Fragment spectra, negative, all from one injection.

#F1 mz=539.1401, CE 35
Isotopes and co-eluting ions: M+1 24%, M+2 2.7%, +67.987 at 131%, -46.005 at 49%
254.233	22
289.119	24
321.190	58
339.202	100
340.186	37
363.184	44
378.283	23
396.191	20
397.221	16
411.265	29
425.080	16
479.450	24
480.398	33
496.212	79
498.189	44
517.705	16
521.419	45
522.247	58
Best ion formula, uncertain: C24H27O14-. This ion alone may not settle the call. Much of the strong signal is not assigned to this ion. Elutes at 2537 s.

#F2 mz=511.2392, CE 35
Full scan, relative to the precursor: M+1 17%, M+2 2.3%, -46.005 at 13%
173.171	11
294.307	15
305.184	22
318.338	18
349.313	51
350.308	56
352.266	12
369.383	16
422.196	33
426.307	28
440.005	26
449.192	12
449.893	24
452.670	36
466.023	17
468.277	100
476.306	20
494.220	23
Composition C22H39O13-; not identified further. This scan alone may not settle the call. Much of the strong signal is not assigned to this ion. Elutes at 2541 s.

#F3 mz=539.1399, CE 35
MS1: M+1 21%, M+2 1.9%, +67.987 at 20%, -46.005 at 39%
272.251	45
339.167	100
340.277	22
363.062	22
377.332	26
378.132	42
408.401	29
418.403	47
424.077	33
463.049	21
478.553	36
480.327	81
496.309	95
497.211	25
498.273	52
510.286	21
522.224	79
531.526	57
Best ion formula, uncertain: C24H27O14-. This ion alone may not settle the call. Much of the strong signal is not assigned to this ion. Elutes at 2540 s.

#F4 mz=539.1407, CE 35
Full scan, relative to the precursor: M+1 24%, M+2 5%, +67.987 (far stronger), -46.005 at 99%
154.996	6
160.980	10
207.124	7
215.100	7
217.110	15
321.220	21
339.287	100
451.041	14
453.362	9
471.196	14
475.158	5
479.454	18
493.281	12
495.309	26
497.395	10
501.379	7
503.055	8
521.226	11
Best ion formula, uncertain: C24H27O14-. This scan alone may not settle the call. Much of the strong signal is not assigned to this ion. Elutes at 2531 s.

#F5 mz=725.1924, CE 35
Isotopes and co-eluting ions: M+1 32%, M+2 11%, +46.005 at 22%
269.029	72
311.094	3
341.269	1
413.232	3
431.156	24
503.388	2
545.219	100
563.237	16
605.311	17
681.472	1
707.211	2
Best ion formula, uncertain: C32H37O19-. This scan alone may not settle the call. Much of the strong signal is not assigned to this ion. Elutes at 2530 s.

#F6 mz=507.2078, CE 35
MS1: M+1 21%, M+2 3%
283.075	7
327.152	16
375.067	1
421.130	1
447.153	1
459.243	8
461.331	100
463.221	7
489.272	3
Best ion formula, uncertain: C22H35O13-. This scan alone may not settle the call. Much of the strong signal is not assigned to this ion. Elutes at 2524 s.

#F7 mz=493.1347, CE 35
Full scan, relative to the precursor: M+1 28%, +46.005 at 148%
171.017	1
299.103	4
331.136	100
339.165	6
Best ion formula, uncertain: C23H25O12-. This scan alone may not settle the call. Elutes at 2532 s.

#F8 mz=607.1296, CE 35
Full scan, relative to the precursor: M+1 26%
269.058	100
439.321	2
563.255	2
Best ion formula, uncertain: C27H27O16-. This scan alone may not settle the call. Much of the strong signal is not assigned to this ion. Elutes at 2523 s.

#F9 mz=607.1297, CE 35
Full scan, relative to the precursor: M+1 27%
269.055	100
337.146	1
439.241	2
Best ion formula, uncertain: C27H27O16-. This scan alone may not settle the call. Much of the strong signal is not assigned to this ion. Elutes at 2521 s.

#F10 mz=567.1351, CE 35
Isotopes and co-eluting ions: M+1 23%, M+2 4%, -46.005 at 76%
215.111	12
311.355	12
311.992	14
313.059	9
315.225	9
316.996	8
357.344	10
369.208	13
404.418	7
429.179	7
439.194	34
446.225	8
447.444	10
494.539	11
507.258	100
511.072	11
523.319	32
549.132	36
Best ion formula, uncertain: C25H27O15-. Much of the strong signal is not assigned to this ion. Elutes at 2519 s.

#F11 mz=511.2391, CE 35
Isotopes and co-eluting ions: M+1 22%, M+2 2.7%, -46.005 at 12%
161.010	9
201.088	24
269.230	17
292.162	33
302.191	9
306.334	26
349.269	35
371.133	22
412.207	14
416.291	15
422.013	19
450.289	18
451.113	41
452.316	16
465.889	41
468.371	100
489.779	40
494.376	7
Composition C22H39O13-; not identified further. This scan alone may not settle the call. Much of the strong signal is not assigned to this ion. Elutes at 2542 s.

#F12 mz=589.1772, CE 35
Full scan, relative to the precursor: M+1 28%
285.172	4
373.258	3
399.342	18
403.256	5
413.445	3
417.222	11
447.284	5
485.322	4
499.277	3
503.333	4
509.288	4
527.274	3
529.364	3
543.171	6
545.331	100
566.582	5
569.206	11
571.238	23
Best ion formula, uncertain: C25H33O16-. Much of the strong signal is not assigned to this ion. Elutes at 2518 s.

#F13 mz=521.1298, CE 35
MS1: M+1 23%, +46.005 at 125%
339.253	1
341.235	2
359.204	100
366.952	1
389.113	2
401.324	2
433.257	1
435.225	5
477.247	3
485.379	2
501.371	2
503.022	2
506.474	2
Best ion formula, uncertain: C24H25O13-. This ion alone may not settle the call. Much of the strong signal is not assigned to this ion. Elutes at 2518 s.

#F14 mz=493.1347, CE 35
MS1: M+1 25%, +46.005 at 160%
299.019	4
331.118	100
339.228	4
Best ion formula, uncertain: C23H25O12-. Confidence 0.89. Elutes at 2534 s.
Peaks: 331.118 C18H19O6-

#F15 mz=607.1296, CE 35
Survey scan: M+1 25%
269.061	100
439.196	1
Best ion formula, uncertain: C27H27O16-. This scan alone may not settle the call. Confidence 0.88. Elutes at 2525 s.

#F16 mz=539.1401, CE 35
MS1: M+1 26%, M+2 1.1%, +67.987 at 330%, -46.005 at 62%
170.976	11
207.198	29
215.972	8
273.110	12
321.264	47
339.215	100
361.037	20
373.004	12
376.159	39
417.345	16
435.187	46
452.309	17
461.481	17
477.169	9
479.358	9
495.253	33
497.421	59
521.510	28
Best ion formula, uncertain: C24H27O14-. This scan alone may not settle the call. Much of the strong signal is not assigned to this ion. Elutes at 2534 s.

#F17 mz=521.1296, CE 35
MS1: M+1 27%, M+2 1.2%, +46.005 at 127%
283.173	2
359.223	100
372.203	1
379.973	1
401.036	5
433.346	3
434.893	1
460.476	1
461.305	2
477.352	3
Best ion formula, uncertain: C24H25O13-. Much of the strong signal is not assigned to this ion. Elutes at 2522 s.

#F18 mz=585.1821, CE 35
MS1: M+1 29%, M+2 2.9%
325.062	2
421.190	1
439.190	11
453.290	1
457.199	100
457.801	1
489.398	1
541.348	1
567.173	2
Best ion formula, uncertain: C26H33O15-. This scan alone may not settle the call. Much of the strong signal is not assigned to this ion. Elutes at 2543 s.

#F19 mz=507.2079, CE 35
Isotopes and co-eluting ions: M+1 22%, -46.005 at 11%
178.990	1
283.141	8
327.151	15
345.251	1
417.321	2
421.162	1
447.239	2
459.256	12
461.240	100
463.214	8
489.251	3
Best ion formula, uncertain: C22H35O13-. This scan alone may not settle the call. Much of the strong signal is not assigned to this ion. Elutes at 2520 s.

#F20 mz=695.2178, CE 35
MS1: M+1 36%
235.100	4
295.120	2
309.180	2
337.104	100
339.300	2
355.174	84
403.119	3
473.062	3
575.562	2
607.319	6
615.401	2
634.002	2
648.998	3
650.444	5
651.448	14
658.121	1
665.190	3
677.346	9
Best ion formula, uncertain: C32H39O17-. Confidence 0.54. Elutes at 2541 s.

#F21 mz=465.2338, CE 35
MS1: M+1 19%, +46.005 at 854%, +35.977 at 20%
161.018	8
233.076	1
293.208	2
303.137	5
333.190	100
Best ion formula, uncertain: C21H37O11-. This ion alone may not settle the call. Elutes at 2543 s.

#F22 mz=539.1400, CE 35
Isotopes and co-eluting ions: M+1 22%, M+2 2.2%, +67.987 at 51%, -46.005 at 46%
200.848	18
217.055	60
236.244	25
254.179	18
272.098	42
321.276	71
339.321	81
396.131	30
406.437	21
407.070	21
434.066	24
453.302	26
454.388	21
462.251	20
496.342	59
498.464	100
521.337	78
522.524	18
Best ion formula, uncertain: C24H27O14-. Much of the strong signal is not assigned to this ion. Elutes at 2538 s.

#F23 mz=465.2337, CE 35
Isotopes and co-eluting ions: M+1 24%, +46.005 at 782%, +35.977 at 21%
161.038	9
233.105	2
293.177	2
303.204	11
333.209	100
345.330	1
Best ion formula, uncertain: C21H37O11-. This ion alone may not settle the call. Confidence 0.89. Elutes at 2541 s.
Peaks: 333.209 C20H29O4-

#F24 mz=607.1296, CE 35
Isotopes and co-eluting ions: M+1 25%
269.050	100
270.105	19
Best ion formula, uncertain: C27H27O16-. This scan alone may not settle the call. Elutes at 2525 s.

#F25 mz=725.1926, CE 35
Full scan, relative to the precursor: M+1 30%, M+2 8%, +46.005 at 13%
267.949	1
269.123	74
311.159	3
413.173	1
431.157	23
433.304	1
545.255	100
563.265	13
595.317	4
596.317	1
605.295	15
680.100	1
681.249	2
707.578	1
Best ion formula, uncertain: C32H37O19-. This scan alone may not settle the call. Much of the strong signal is not assigned to this ion. Elutes at 2532 s.

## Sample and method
Listed for the study as a whole: Petroselinum crispum, blank sample
MS platform: LTQ-FT (Thermo Fisher Scientific)
Run details: treatment: cultivation shelf grown; cultivar: Paramount; tissue: root; organism: Petroselinum crispum
Data set: LC-MS analysis of parsley
